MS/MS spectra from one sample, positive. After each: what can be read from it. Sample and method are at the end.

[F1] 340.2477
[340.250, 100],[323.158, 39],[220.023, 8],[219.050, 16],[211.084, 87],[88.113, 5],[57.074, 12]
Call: Ion formula probably C19H34NO4+. Retention 2.9 min.

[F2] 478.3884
[478.390, 100] <precursor>,[355.212, 5],[88.112, 66] <C5H14N+>
Call: Ion formula probably C29H52NO4+. This scan alone may not settle the call. Confidence 0.82. Retention 3.1 min.

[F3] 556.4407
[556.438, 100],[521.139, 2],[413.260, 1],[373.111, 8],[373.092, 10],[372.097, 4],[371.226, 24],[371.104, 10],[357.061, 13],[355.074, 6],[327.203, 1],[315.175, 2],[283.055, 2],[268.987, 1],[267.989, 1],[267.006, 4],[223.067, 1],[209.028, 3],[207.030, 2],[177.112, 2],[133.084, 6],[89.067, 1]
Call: [M+NH4]+ of C28H58O9; a weak lead is Octaethylene glycol monododecyl ether, CCCCCCCCCCCCOCCOCCOCCOCCOCCOCCOCCOCCO or something close to it. Retention 2.9 min.

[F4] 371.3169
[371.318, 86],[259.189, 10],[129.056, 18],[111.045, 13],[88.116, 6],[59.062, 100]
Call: Ion formula probably C22H43O4+. This scan alone may not settle the call. Retention 4.2 min.

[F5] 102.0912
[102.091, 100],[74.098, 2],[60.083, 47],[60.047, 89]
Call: Ion formula probably C5H12NO+. Retention 2.9 min.

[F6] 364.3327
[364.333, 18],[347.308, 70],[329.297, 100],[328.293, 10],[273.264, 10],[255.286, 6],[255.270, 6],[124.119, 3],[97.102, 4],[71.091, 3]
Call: Ion formula probably C20H44NO4+. What was isolated is the M+2 isotope of that ion. Retention 3.2 min.

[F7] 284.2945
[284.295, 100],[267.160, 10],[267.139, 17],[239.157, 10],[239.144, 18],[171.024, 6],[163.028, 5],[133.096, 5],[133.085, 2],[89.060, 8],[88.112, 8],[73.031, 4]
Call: Ion formula probably C18H38NO+. Retention 3.4 min.

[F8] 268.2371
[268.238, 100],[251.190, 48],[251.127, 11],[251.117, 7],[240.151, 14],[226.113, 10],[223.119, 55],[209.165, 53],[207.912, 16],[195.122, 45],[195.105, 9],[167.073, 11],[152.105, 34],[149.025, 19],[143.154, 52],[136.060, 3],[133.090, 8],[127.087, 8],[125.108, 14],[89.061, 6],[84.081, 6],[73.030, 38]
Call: Neutral losses: C3H9N to 209.165. By mass alone: 143.154 C8H19N2+, 127.087 C6H11N2O+, 84.081 C5H10N+. No confident formula. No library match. Retention 4.0 min.

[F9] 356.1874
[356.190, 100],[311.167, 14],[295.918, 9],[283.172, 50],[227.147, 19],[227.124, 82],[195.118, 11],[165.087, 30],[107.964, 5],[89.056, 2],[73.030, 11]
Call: Neutral losses: CH3NO to 311.167, C5H7NO3 to 227.147. No confident formula. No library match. Retention 4.1 min.

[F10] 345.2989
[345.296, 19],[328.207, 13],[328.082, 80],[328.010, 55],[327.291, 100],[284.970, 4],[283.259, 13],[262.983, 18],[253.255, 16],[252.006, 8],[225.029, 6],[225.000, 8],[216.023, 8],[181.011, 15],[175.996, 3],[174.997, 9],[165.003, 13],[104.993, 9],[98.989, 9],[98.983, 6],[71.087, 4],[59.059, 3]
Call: A weak lead: MG 17:0, C20H40O4, [M+H]+. Much of the strong signal is not assigned to this ion. Retention 3.1 min.

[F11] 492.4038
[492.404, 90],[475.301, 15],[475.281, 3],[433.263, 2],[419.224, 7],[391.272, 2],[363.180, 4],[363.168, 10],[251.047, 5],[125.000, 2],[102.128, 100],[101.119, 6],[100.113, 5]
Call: Ion formula probably C30H54NO4+. This spectrum alone may not be enough to confirm it. Confidence 0.58. Retention 3.5 min.

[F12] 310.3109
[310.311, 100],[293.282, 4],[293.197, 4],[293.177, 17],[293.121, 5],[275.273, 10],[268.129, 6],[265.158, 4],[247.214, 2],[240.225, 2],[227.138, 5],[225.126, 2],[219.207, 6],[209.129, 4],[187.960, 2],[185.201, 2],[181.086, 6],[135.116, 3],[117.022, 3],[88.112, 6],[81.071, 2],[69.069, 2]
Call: Neutral losses: H2O + NH3 to 275.273. By mass alone: 88.112 C5H14N+, 81.071 C6H9+, 69.069 C5H9+. No confident formula. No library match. Retention 3.6 min.

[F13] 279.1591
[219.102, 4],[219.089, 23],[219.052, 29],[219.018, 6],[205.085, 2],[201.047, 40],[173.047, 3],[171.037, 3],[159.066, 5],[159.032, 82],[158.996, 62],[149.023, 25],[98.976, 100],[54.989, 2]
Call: Probably not a sample metabolite as such: calcium adduct ion, CaC10H27N2O4+. Confidence 0.73. Retention 3.6 min.

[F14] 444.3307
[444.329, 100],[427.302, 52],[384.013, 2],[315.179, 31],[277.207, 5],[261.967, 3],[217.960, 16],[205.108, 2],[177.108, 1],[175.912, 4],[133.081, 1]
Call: Ion formula probably C24H46NO6+. This scan alone may not settle the call. Retention 2.8 min.

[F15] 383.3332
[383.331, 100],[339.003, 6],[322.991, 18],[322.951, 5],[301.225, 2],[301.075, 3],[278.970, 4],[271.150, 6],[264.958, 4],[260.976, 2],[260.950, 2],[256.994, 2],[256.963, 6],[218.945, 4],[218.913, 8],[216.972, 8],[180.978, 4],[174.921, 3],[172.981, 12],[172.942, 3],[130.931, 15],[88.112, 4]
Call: By mass alone: 88.112 C5H14N+. No confident formula. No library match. Retention 2.8 min.

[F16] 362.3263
[362.325, 20] <precursor>,[345.300, 69] <C20H41O4+ (loss of NH3)>,[327.289, 100] <C20H39O3+ (loss of H2O + NH3)>,[271.263, 6] <C17H35O2+ (loss of C3H9NO2)>,[253.253, 22] <C17H33O+>,[235.247, 2],[137.131, 3],[123.117, 2],[95.087, 5],[85.103, 2],[71.087, 2],[57.073, 3]
Call: Probably MG 17:0, C20H40O4, as [M+NH4]+. Confidence 0.83. Retention 3.2 min.

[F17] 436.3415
[436.343, 100] <precursor>,[419.322, 2],[391.287, 56] <C24H39O4+ (loss of C2H7N)>,[315.999, 3],[289.996, 1],[279.150, 2],[271.977, 12],[261.149, 4],[239.087, 1],[213.940, 1],[167.032, 8],[149.022, 26],[113.134, 3],[88.114, 1],[57.073, 1]
Call: Ion formula probably C26H46NO4+. This spectrum alone may not be enough to confirm it. Confidence 0.60. Retention 3.7 min.

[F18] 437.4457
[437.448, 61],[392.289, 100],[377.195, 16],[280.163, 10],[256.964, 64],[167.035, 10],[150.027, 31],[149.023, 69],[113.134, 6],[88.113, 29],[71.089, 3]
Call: By mass alone: 113.134 C8H17+, 88.113 C5H14N+. No confident formula. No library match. Retention 4.3 min.

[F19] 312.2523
[312.248, 49],[239.155, 18],[239.136, 31],[183.101, 100] <C10H15O3+>,[133.084, 21],[121.063, 7],[73.029, 7] <C3H5O2+>
Call: Likely NP-40, CC(C)(C)CC(C)(C)c1ccc(OCCOCCO)cc1 (C18H30O3, [M+NH4]+). Class: Benzene and substituted derivatives. Confidence 0.77. Retention 2.7 min.
Possible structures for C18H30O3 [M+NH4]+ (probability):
  77% NP-40, CC(C)(C)CC(C)(C)c1ccc(OCCOCCO)cc1
  23% not listed

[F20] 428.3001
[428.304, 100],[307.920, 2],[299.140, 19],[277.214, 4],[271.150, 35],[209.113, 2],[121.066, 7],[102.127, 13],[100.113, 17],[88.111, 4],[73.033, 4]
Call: By mass alone: 121.066 C8H9O+, 102.127 C6H16N+, 100.113 C6H14N+. No confident formula. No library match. Retention 2.9 min.

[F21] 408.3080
[408.312, 22] <precursor>,[391.286, 94] <C24H39O4+ (loss of NH3)>,[366.220, 3],[279.166, 7],[266.172, 4],[261.148, 3],[250.181, 9] <C15H24NO2+>,[243.936, 6],[221.175, 6] <C11H25O4+>,[206.148, 3],[167.034, 7] <C8H7O4+>,[167.028, 2],[149.023, 100] <C8H5O3+>,[121.025, 2]
Call: C24H42NO4+; most likely C24H38O4 as [M+NH4]+. No structure assigned. Class: Benzene and substituted derivatives. Confidence 0.86. Retention 3.3 min.
Possible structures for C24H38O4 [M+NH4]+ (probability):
  30% Bis(2-ethylhexyl) terephthalate, CCCCC(CC)COC(=O)c1ccc(C(=O)OCC(CC)CCCC)cc1
  9% bis(2-ethylhexyl) benzene-1,3-dicarboxylate, CCCCC(CC)COC(=O)c1cccc(C(=O)OCC(CC)CCCC)c1
  6% dioctyl benzene-1,4-dicarboxylate, CCCCCCCCOC(=O)c1ccc(C(=O)OCCCCCCCC)cc1
  4% bis(6-methylheptyl) benzene-1,3-dicarboxylate, CC(C)CCCCCOC(=O)c1cccc(C(=O)OCCCCCC(C)C)c1
  4% dioctyl benzene-1,3-dicarboxylate, CCCCCCCCOC(=O)c1cccc(C(=O)OCCCCCCCC)c1
  47% not listed

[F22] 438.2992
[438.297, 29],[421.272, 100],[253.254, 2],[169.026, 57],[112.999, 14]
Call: Neutral losses: NH3 to 421.272. Candidate ion formulas, none certain: C21H45NO6P+ (score 0.26, explains 94%). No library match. Retention 3.3 min.

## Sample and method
Study design: Study of how chronic exercise training and an acute exercise session affect metabolic risk factors and adipose tissue in overweight adults. Adipose tissue was sampled before and one hour after a 1 h exercise session. Pooled plasma, lipid standards and experiment pools serve as controls.
Method: QTOF positive mode
Run type: standard
Material: lipid standards
Dataset: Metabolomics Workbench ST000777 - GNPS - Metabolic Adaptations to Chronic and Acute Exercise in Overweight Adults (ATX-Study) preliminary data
Keywords: Metabolomics Workbench, ST000777, MS analysis
